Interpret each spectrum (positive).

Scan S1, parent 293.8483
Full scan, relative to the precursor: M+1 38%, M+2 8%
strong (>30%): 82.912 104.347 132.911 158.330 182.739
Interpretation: Likely inorganic or metal-containing ion. This scan alone may not settle the call. Elutes at 456 s. Collision energy 50.

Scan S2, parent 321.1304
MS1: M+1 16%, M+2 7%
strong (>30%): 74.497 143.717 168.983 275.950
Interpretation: Best ion formula, uncertain: C12H26KO7+. This ion alone may not settle the call. Much of the strong signal is not assigned to this ion. Elutes at 455 s. Collision energy 50.

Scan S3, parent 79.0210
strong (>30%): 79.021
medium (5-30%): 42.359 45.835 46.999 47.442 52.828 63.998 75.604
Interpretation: The ion is C2H7OS+. This scan alone may not settle the call. Elutes at 455 s. Collision energy 50.

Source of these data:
Organism: Homo sapiens (uninfected)
Mass spectrometer: Thermo Orbitrap Exploris 240
Health: uninfected
Time: 12 h
Material: red blood cells
Dose: 41 µM
Run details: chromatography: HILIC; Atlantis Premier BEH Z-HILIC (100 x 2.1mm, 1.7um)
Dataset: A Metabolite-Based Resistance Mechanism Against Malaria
